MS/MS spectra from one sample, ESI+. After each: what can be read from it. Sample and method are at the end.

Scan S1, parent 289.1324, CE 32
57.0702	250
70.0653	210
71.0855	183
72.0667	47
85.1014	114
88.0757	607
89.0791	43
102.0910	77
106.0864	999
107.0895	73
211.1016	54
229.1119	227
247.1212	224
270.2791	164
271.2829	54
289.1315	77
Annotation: By mass alone: 106.0864 C4H12NO2+, 102.0910 C5H12NO+, 88.0757 C4H10NO+, 85.1014 C6H13+, 71.0855 C5H11+, 70.0653 C4H8N+, 57.0702 C4H9+. Often a marker: 70.0653 (proline immonium); isomers are possible. The spectrum may be mixed. tR 841 s.

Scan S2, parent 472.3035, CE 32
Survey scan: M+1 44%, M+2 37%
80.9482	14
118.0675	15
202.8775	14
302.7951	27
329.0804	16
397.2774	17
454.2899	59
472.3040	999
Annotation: Ion formula C26H43NNaO5+; adduct and structure open. A better scan would help confirm this. tR 846 s.

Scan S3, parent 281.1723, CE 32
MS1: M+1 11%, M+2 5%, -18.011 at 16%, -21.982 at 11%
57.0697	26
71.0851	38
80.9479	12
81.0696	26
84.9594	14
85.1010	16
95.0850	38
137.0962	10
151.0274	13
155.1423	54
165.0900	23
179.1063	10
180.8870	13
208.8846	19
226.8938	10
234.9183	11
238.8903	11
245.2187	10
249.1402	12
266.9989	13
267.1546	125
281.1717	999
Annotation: Ion formula C14H26NaO4+; adduct and structure open. Another ion of the same compound would help confirm this. tR 841 s.

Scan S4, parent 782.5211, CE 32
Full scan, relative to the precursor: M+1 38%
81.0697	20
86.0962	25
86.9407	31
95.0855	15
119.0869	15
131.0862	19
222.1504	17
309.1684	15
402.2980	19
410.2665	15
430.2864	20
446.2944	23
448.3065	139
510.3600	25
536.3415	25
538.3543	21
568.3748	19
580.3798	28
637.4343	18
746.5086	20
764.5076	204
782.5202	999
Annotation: By mass alone: 131.0862 C10H11+, 95.0855 C7H11+, 86.0962 C5H12N+, 81.0697 C6H9+. tR 842 s.

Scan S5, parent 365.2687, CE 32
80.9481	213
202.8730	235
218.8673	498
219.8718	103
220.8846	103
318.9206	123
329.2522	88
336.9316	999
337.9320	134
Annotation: Ion formula C22H37O4+; adduct and structure open. A better scan would help confirm this. The spectrum may be mixed. tR 840 s.

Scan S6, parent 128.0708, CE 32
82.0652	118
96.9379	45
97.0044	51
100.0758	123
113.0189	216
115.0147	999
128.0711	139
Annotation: Ion formula C6H10NO2+; adduct and structure open. A better scan would help confirm this. Some main peaks are unassigned, so the spectrum may be mixed. The spectrum may be mixed. tR 846 s.

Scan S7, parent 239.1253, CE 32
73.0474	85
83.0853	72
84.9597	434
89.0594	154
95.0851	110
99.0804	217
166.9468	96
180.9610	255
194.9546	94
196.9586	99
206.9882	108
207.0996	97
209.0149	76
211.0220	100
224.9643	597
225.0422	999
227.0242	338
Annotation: Likely metal adduct ion. (p = 0.93) The spectrum may be mixed. tR 844 s.

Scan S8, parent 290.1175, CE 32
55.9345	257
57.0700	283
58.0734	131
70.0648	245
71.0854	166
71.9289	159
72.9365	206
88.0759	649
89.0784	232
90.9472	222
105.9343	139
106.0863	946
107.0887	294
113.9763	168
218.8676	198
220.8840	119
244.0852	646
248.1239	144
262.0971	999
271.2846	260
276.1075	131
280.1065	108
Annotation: Likely iron adduct ion: FeC12H26O4+. (p = 0.68) The spectrum may be mixed. tR 841 s.

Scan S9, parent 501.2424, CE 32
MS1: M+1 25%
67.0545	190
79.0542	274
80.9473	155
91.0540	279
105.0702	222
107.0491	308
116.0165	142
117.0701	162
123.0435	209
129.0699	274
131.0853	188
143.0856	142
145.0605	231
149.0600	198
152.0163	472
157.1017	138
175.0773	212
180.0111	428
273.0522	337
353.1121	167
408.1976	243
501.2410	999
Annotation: By mass alone: 157.1017 C12H13+, 145.0605 C5H9N2O3+, 143.0856 C11H11+, 131.0853 C10H11+, 129.0699 C10H9+, 117.0701 C9H9+, 107.0491 C7H7O+, 105.0702 C8H9+, 91.0540 C7H7+, 79.0542 C6H7+, 67.0545 C5H7+. Often a marker: 91.0540 (benzyl or tropylium); isomers are possible. tR 844 s.

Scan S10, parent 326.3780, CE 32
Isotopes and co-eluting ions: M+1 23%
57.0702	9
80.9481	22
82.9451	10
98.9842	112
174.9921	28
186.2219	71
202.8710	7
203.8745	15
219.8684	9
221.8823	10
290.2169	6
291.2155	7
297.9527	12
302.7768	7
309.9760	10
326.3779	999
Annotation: Ion formula C22H48N+; adduct and structure open. tR 842 s.

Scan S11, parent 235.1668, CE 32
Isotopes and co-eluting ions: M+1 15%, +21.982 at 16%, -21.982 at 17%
57.0703	102	C4H9+
84.9596	19
104.9484	8
106.9635	16
119.0015	8
123.0449	14	C7H7O2+
140.8962	14
158.9062	16
179.1068	190	C11H15O2+ (C4H8 lost)
179.1419	11
188.9163	11
189.0440	16
202.9834	9
206.9277	25
207.0546	18
235.1698	999	precursor
Annotation: C15H23O2+; most likely C15H22O2 as [M+H]+. No structure assigned. (p = 0.78). tR 843 s.

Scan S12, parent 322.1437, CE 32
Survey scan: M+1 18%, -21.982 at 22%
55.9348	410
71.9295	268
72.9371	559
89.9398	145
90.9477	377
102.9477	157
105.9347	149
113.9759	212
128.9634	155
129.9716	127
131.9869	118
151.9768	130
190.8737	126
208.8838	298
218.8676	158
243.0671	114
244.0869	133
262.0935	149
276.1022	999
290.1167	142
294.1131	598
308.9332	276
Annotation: Tentative composition C20H20NO3+. Some main peaks are unassigned, so the spectrum may be mixed. tR 841 s.

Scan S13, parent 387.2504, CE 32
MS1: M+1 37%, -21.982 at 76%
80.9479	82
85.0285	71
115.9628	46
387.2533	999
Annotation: Tentative composition C22H36NaO4+. A better scan would help confirm this. tR 840 s.

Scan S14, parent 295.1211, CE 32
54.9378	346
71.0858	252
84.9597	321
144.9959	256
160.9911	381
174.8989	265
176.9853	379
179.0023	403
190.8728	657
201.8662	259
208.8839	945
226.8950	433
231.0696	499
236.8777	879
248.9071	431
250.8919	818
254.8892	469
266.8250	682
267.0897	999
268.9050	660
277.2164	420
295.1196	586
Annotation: Losses from the precursor: C2H4 to 267.0897. By mass alone: 71.0858 C5H11+. The spectrum may be mixed. tR 842 s.

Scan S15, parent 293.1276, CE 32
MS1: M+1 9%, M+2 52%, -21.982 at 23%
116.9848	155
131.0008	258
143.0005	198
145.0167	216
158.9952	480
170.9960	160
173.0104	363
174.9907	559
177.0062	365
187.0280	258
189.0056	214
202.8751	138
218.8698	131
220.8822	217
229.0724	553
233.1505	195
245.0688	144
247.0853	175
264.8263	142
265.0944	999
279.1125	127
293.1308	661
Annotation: Losses from the precursor: C2H6O to 247.0853. tR 841 s.

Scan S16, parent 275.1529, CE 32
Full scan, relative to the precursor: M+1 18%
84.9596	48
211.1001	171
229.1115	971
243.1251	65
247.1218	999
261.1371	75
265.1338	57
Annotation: Likely metal adduct ion. (p = 0.73). tR 841 s.

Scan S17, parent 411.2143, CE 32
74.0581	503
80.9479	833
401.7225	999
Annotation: Tentative composition C23H32NaO5+. Another ion of the same compound would help confirm this. The spectrum may be mixed. tR 843 s.

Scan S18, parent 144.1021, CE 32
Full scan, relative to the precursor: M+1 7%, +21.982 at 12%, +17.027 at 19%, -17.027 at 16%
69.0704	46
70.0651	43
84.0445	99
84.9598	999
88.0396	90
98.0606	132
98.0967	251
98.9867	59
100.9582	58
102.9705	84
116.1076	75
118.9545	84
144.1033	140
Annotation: Ion formula C7H14NO2+; adduct and structure open. Some main peaks are unassigned, so the spectrum may be mixed. tR 846 s.

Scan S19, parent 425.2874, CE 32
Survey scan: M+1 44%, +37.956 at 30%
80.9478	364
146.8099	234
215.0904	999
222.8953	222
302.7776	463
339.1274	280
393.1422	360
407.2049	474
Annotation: Tentative composition C22H42NaO6+. tR 840 s.

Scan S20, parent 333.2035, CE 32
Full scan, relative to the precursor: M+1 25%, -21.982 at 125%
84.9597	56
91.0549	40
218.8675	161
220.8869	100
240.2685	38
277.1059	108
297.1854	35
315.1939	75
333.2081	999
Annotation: Losses from the precursor: H2O to 315.1939. By mass alone: 91.0549 C7H7+. Often a marker: 91.0549 (benzyl or tropylium); isomers are possible. tR 844 s.

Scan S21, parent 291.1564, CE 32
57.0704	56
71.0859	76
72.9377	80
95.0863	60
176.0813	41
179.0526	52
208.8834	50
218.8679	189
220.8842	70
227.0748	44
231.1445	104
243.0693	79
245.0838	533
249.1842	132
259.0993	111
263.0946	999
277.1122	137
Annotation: By mass alone: 71.0859 C5H11+, 57.0704 C4H9+. The spectrum may be mixed. tR 840 s.

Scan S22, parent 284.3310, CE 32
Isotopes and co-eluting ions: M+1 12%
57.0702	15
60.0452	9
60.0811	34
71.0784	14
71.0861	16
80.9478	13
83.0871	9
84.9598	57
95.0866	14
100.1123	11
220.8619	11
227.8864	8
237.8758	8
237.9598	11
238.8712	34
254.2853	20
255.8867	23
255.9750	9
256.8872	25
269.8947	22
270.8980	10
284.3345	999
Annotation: By mass alone: 100.1123 C6H14N+, 71.0861 C5H11+, 60.0811 C3H10N+, 57.0702 C4H9+. tR 844 s.

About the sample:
Sample origin: Homo sapiens
Mass spectrometer: Thermo Q Exactive HF-X Orbitrap
Preparation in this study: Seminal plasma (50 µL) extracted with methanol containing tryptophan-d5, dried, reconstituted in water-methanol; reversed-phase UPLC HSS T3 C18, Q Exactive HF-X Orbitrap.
Clinical group: low semen quality
Birth outcome: Not-live birth
Material: seminal plasma
Sample: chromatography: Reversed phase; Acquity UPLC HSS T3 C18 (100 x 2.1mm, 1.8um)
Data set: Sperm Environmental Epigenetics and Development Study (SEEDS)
